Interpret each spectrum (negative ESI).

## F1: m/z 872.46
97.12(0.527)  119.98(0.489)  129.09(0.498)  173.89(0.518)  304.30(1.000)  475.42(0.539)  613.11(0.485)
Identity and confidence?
Ion formula probably C43H70NO17-.

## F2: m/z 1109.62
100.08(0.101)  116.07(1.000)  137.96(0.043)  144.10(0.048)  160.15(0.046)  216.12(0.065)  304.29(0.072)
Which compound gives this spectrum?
[M-H]- of C54H90N6O18; best candidate, uncertain: valinomycin, CC1OC(=O)C(C(C)C)N=C(O)C(C(C)C)OC(=O)C(C(C)C)N=C(O)C(C)OC(=O)C(C(C)C)N=C(O)C(C(C)C)OC(=O)C(C(C)C)N=C(O)C(C)OC(=O)C(C(C)C)N=C(O)C(C(C)C)OC(=O)C(C(C)C)N=C1O.
Candidates for C54H90N6O18 [M-H]-, with the chance of each: valinomycin, CC1OC(=O)C(C(C)C)N=C(O)C(C(C)C)OC(=O)C(C(C)C)N=C(O)C(C)OC(=O)C(C(C)C)N=C(O)C(C(C)C)OC(=O)C(C(C)C)N=C(O)C(C)OC(=O)C(C(C)C)N=C(O)C(C(C)C)OC(=O)C(C(C)C)N=C1O, p=51%; CC1OC(=O)C(C(C)C)NC(=O)C(C(C)C)NC(=O)C(C(C)C)OC(=O)C(C)OC(=O)C(C(C)C)NC(=O)C(C(C)C)OC(=O)C(C(C)C)NC(=O)C(C)OC(=O)C(C(C)C)NC(=O)C(C(C)C)OC(=O)C(C(C)C)NC1=O, p=17%; none of these, p=32%

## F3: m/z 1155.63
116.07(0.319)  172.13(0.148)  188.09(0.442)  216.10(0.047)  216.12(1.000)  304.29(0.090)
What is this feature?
C55H91N6O20-; most likely C54H90N6O18 as [M+HCOO]-. No structure assigned.
Candidates for C54H90N6O18 [M+HCOO]-, with the chance of each: valinomycin, CC1OC(=O)C(C(C)C)N=C(O)C(C(C)C)OC(=O)C(C(C)C)N=C(O)C(C)OC(=O)C(C(C)C)N=C(O)C(C(C)C)OC(=O)C(C(C)C)N=C(O)C(C)OC(=O)C(C(C)C)N=C(O)C(C(C)C)OC(=O)C(C(C)C)N=C1O, p=26%; CC1OC(=O)C(C(C)C)NC(=O)C(C(C)C)NC(=O)C(C(C)C)OC(=O)C(C)OC(=O)C(C(C)C)NC(=O)C(C(C)C)OC(=O)C(C(C)C)NC(=O)C(C)OC(=O)C(C(C)C)NC(=O)C(C(C)C)OC(=O)C(C(C)C)NC1=O, p=7%; none of these, p=67%

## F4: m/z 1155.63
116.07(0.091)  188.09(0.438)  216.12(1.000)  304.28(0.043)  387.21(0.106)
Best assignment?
C55H91N6O20-; most likely C54H90N6O18 as [M+HCOO]-. No structure assigned.
Candidates for C54H90N6O18 [M+HCOO]-, with the chance of each: valinomycin, CC1OC(=O)C(C(C)C)N=C(O)C(C(C)C)OC(=O)C(C(C)C)N=C(O)C(C)OC(=O)C(C(C)C)N=C(O)C(C(C)C)OC(=O)C(C(C)C)N=C(O)C(C)OC(=O)C(C(C)C)N=C(O)C(C(C)C)OC(=O)C(C(C)C)N=C1O, p=26%; CC1OC(=O)C(C(C)C)NC(=O)C(C(C)C)NC(=O)C(C(C)C)OC(=O)C(C)OC(=O)C(C(C)C)NC(=O)C(C(C)C)OC(=O)C(C(C)C)NC(=O)C(C)OC(=O)C(C(C)C)NC(=O)C(C(C)C)OC(=O)C(C(C)C)NC1=O, p=7%; none of these, p=67%

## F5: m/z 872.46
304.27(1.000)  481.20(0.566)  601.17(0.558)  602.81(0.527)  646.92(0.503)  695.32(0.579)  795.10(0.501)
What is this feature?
Ion formula probably C43H70NO17-. A better scan would help confirm this.

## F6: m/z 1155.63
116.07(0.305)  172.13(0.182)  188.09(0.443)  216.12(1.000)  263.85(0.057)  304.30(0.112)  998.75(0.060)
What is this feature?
C55H91N6O20-; most likely C54H90N6O18 as [M+HCOO]-. No structure assigned.
Candidates for C54H90N6O18 [M+HCOO]-, with the chance of each: valinomycin, CC1OC(=O)C(C(C)C)N=C(O)C(C(C)C)OC(=O)C(C(C)C)N=C(O)C(C)OC(=O)C(C(C)C)N=C(O)C(C(C)C)OC(=O)C(C(C)C)N=C(O)C(C)OC(=O)C(C(C)C)N=C(O)C(C(C)C)OC(=O)C(C(C)C)N=C1O, p=26%; CC1OC(=O)C(C(C)C)NC(=O)C(C(C)C)NC(=O)C(C(C)C)OC(=O)C(C)OC(=O)C(C(C)C)NC(=O)C(C(C)C)OC(=O)C(C(C)C)NC(=O)C(C)OC(=O)C(C(C)C)NC(=O)C(C(C)C)OC(=O)C(C(C)C)NC1=O, p=7%; none of these, p=67%

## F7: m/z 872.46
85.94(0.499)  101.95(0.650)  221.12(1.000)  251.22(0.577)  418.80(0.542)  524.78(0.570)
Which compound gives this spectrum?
Ion formula probably C43H70NO17-. A better scan would help confirm this.
